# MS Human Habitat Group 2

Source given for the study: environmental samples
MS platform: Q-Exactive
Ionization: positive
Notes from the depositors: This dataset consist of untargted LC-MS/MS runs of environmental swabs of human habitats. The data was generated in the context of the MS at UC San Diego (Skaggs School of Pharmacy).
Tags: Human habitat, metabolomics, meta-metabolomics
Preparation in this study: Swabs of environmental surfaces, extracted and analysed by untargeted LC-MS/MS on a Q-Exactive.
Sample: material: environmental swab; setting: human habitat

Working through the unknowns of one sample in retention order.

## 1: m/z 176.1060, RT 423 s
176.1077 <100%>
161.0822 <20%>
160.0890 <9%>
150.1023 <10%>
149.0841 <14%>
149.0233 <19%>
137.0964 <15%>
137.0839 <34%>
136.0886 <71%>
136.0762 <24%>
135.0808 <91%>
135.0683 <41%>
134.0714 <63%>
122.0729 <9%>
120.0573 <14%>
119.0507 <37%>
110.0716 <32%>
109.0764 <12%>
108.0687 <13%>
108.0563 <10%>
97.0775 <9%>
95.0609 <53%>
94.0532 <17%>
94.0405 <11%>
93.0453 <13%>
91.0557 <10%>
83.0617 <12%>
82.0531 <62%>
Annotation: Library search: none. No confident formula. Low-mass fragments fit 161.0822 C8H9N4+, 137.0964 C9H13O+, 136.0762 C8H10NO+, 134.0714 C7H8N3+, 110.0716 C5H8N3+, 109.0764 C6H9N2+. Possible markers: 136.0762 (tyrosine immonium), 110.0716 (histidine immonium).

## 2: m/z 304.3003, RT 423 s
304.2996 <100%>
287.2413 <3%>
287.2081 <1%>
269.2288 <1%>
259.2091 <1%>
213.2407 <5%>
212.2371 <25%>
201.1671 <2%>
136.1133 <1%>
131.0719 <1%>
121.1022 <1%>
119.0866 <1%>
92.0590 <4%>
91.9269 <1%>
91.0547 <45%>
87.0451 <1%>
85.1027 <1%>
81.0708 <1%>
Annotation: [M]+ of C21H38N; probably Benzododecinium, CCCCCCCCCCCC[N+](C)(C)Cc1ccccc1 or a near isomer. This scan alone may not settle the call. (p = 0.90).
Ranked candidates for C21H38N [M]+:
- Benzododecinium, CCCCCCCCCCCC[N+](C)(C)Cc1ccccc1: 0.90
- none of these: 0.10
Fragment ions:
- 91.0547 C7H7+
- 212.2371 C14H30N+
- 304.2996 C21H38N+ precursor

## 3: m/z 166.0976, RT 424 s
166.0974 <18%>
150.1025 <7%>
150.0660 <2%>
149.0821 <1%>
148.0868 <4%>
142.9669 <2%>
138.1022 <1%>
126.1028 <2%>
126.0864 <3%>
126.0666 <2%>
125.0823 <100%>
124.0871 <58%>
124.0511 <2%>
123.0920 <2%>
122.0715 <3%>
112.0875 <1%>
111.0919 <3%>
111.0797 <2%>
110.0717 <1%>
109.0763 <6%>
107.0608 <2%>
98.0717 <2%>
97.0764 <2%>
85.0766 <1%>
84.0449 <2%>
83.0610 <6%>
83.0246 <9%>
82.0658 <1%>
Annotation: Composition C8H12N3O+; not identified further. This scan alone may not settle the call.

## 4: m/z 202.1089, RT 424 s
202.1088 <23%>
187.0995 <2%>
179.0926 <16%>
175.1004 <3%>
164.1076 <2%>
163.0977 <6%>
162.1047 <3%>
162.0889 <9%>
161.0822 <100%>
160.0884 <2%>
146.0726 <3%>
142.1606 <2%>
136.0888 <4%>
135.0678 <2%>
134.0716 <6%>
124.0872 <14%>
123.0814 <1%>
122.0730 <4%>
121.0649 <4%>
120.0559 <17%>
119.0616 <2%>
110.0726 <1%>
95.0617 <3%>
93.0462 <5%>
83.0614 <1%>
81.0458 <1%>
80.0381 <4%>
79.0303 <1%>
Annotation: Ion formula probably C10H12N5+. This ion alone may not settle the call. (p = 0.87).
Fragment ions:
- 120.0559 C6H6N3+
- 124.0872 C6H10N3+
- 134.0716 C7H8N3+
- 161.0822 C8H9N4+
- 163.0977 C8H11N4+
- 202.1088 C10H12N5+ precursor

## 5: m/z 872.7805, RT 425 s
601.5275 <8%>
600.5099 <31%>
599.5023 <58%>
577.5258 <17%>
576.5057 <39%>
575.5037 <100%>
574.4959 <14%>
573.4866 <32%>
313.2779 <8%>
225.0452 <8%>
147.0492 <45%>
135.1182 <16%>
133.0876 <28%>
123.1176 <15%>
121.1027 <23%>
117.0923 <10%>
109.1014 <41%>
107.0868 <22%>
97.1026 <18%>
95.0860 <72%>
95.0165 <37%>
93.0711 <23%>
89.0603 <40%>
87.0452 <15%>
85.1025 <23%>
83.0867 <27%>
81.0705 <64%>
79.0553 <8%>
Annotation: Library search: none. No confident formula. Low-mass fragments fit 109.1014 C8H13+, 95.0860 C7H11+, 89.0603 C4H9O2+, 81.0705 C6H9+. Possible markers: 89.0603 (polyethylene glycol unit).

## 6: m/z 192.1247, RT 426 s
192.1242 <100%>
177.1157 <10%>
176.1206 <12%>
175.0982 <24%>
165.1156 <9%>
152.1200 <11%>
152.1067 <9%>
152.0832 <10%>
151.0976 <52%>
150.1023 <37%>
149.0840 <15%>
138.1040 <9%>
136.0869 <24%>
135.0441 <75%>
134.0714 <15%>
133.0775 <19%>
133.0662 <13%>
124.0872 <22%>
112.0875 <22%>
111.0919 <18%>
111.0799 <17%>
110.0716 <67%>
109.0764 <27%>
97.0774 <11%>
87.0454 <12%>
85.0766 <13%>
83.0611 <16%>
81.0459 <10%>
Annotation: Composition C9H14N5+; not identified further. (p = 0.96).
Fragment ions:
- 83.0611 C4H7N2+
- 85.0766 C4H9N2+
- 109.0764 C6H9N2+
- 110.0716 C5H8N3+
- 111.0919 C6H11N2+
- 112.0875 C5H10N3+
- 124.0872 C6H10N3+
- 134.0714 C7H8N3+
- 136.0869 C7H10N3+
- 150.1023 C8H12N3+
- 151.0976 C7H11N4+
- 152.1067 C7H12N4+•
- 175.0982 C9H11N4+
- 192.1242 C9H14N5+ precursor

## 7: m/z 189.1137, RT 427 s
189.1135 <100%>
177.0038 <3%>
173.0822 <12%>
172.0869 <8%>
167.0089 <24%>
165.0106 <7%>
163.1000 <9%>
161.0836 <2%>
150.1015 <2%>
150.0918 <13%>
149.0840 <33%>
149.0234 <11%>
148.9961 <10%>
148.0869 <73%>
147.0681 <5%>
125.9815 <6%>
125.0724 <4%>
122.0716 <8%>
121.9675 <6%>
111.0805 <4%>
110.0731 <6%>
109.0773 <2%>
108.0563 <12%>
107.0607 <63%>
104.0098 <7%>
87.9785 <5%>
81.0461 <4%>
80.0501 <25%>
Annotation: Ion formula probably C10H13N4+. (p = 0.88).
Fragment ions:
- 80.0501 C5H6N+
- 107.0607 C6H7N2+
- 108.0563 C5H6N3+
- 122.0716 C6H8N3+
- 148.0869 C8H10N3+
- 172.0869 C10H10N3+
- 173.0822 C9H9N4+
- 189.1135 C10H13N4+ precursor

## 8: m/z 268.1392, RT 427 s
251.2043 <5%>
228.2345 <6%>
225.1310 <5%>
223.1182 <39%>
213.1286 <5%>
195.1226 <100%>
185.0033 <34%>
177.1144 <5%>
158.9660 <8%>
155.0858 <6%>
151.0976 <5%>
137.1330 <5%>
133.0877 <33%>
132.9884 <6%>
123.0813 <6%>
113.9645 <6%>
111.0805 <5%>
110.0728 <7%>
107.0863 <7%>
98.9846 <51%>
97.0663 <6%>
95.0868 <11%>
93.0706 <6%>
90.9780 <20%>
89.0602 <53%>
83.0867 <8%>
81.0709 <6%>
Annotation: Ion formula probably C10H22NO7+. This spectrum alone may not be enough to confirm it. (p = 0.80).
Fragment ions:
- 81.0709 C6H9+
- 89.0602 C4H9O2+
- 93.0706 C7H9+
- 107.0863 C8H11+
- 111.0805 C7H11O+
- 151.0976 C6H15O4+
- 195.1226 C8H19O5+
- 223.1182 C9H19O6+

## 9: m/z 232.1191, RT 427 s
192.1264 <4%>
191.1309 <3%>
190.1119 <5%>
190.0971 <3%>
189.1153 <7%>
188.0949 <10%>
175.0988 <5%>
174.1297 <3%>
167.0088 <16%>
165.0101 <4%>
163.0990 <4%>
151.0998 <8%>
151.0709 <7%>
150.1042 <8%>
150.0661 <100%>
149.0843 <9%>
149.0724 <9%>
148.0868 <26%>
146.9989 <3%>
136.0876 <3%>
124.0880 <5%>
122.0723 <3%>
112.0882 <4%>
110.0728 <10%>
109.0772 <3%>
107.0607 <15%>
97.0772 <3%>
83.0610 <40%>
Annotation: Ion formula probably C11H14N5O+. This ion alone may not settle the call. (p = 0.90).
Fragment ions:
- 83.0610 C4H7N2+
- 107.0607 C6H7N2+
- 124.0880 C6H10N3+
- 148.0868 C8H10N3+
- 150.0661 C7H8N3O+
- 175.0988 C9H11N4+

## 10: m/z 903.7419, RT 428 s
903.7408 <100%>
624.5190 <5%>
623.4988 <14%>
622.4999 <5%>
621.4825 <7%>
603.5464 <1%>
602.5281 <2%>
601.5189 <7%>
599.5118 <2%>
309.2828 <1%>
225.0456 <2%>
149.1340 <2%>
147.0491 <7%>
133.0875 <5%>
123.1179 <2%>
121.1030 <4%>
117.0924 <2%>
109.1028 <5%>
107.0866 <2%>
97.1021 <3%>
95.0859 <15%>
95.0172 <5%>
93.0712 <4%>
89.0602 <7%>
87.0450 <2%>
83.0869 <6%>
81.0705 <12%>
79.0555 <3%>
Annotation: Composition C57H100NaO6+; not identified further. This ion alone may not settle the call.

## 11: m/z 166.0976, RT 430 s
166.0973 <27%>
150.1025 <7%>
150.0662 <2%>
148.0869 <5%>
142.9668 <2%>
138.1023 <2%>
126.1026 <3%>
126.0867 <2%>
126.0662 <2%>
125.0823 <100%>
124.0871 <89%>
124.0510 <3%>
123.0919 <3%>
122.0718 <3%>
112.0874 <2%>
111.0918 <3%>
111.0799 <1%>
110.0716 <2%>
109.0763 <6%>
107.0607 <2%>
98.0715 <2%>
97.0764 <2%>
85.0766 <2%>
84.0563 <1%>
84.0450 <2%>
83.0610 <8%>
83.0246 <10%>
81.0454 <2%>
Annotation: Ion C8H12N3O+, likely [M+H]+ of C8H11N3O; structure open.

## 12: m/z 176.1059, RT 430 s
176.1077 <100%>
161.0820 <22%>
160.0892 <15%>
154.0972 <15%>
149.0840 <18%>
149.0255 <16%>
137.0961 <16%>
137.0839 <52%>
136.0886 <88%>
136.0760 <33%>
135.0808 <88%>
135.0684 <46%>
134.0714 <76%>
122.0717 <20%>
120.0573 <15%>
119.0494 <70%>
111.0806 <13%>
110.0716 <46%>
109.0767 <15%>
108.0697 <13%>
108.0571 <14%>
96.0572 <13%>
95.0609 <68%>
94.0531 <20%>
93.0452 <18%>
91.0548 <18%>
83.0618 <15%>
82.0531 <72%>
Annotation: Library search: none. No confident formula. Low-mass fragments fit 161.0820 C8H9N4+, 137.0961 C9H13O+, 136.0760 C8H10NO+, 134.0714 C7H8N3+, 122.0717 C6H8N3+, 111.0806 C7H11O+, 110.0716 C5H8N3+, 109.0767 C6H9N2+, 91.0548 C7H7+. Possible markers: 136.0760 (tyrosine immonium), 110.0716 (histidine immonium), 91.0548 (benzyl or tropylium).

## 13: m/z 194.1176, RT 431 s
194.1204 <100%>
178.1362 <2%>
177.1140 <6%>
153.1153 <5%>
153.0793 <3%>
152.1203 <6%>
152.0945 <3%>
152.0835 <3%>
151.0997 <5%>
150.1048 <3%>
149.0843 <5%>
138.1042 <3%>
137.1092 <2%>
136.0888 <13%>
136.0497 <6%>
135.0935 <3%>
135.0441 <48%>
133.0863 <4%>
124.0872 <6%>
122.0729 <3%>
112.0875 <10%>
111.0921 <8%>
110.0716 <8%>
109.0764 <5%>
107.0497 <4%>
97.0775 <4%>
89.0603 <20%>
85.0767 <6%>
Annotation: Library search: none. Tentative formulas, best first: C11H16NO2+, score 0.37. Precursor loses C3H9N to 135.0441. Low-mass fragments fit 124.0872 C6H10N3+, 107.0497 C7H7O+, 89.0603 C4H9O2+, 85.0767 C4H9N2+. Possible markers: 89.0603 (polyethylene glycol unit).

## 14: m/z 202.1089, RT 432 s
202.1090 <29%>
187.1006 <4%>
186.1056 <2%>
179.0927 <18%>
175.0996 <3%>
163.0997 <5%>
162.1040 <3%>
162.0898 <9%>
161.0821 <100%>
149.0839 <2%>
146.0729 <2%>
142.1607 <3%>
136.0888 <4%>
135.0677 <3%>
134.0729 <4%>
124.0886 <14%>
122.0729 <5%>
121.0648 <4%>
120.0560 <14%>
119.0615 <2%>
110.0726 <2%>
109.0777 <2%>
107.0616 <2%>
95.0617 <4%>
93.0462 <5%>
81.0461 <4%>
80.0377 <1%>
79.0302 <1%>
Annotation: Ion formula probably C10H12N5+. This ion alone may not settle the call. (p = 0.86).
Fragment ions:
- 120.0560 C6H6N3+
- 161.0821 C8H9N4+
- 202.1090 C10H12N5+ precursor

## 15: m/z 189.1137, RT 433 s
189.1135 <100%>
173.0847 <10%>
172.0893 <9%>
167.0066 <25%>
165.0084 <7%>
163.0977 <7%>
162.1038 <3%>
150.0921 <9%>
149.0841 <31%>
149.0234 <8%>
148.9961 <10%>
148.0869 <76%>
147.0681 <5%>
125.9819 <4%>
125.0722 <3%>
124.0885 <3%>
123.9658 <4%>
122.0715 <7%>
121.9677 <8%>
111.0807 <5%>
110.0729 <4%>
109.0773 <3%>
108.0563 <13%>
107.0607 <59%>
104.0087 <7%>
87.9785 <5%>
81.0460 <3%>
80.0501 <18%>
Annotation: Ion formula probably C10H13N4+. (p = 0.88).
Fragment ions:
- 80.0501 C5H6N+
- 107.0607 C6H7N2+
- 108.0563 C5H6N3+
- 122.0715 C6H8N3+
- 148.0869 C8H10N3+
- 163.0977 C8H11N4+
- 189.1135 C10H13N4+ precursor

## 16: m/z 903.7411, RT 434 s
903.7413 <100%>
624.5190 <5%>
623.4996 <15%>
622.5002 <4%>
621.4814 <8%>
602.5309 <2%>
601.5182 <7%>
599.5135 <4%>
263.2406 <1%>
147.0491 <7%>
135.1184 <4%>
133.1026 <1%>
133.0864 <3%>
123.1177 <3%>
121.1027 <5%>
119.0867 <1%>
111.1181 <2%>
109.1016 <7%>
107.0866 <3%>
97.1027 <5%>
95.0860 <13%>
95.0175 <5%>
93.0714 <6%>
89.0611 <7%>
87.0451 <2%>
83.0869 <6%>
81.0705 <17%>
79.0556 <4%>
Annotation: Ion formula probably C59H99O6+. This scan alone may not settle the call.

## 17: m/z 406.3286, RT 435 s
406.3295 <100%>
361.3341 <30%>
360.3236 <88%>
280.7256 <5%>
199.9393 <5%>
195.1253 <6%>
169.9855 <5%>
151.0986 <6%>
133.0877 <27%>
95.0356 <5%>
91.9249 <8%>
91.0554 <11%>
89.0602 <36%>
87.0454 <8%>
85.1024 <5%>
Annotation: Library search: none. No confident formula. Precursor loses CH2O2 to 360.3236. Low-mass fragments fit 95.0356 C3H3N4+, 89.0602 C4H9O2+. Possible markers: 89.0602 (polyethylene glycol unit).

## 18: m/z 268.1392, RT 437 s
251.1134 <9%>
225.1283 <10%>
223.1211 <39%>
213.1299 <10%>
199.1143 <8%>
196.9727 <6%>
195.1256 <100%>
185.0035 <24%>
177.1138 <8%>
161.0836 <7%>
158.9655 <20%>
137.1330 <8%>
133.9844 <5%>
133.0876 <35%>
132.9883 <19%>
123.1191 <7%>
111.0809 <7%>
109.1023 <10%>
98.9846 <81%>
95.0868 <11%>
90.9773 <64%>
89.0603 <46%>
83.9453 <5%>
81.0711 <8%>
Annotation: Ion formula probably C10H22NO7+. This spectrum alone may not be enough to confirm it. Much of the strong signal is not assigned to this ion.

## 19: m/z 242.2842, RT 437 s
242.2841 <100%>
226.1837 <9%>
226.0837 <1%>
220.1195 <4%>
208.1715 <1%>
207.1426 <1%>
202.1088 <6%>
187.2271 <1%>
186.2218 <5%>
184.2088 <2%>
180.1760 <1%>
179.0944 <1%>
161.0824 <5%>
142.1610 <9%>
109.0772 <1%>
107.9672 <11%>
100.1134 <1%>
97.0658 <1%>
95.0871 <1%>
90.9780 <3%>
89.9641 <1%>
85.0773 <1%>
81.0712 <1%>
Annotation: Composition C16H36N+; not identified further.
